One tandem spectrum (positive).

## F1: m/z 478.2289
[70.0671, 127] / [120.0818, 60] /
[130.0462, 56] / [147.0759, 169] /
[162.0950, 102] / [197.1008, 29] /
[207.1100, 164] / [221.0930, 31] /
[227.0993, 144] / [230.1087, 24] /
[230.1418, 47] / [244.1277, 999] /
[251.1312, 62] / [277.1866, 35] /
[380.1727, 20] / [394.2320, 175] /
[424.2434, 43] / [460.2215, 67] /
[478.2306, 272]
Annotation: C22H32N5O7+; most likely C22H31N5O7 as [M+H]+. No structure assigned. (p = 0.71). It comes off at 4.1 min.
Fragment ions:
  120.0818 C8H10N+
  147.0759 C5H11N2O3+
  227.0993 C5H15N4O6+
  244.1277 C10H18N3O4+
  394.2320 C20H32N3O5+ (loss of C2N2O2)
  460.2215 C22H30N5O6+ (loss of H2O)
  478.2306 C22H32N5O7+ precursor
Ranked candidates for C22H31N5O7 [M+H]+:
  NC(=O)CCC(NC(=O)C1CCCN1C(=O)C(Cc1ccccc1)NC(=O)C(N)CO)C(=O)O (in silico): 0.05
  CC(N)C(=O)NC(Cc1ccc(O)cc1)C(=O)N1CCCC1C(=O)NC(CCC(N)=O)C(=O)O (in silico): 0.05
  NC(=O)CCC(NC(=O)C1CCCN1C(=O)C(CO)NC(=O)C(N)Cc1ccccc1)C(=O)O (in silico): 0.04
  other: 0.86

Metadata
Source given for the study: vinegar
Mass spectrometer: Agilent 5977B,  TripleTOF5600
Sample: material: commercial vinegar
Data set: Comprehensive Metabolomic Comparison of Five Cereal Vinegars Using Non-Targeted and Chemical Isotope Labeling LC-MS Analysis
Keywords: GC-MS, LC-MS
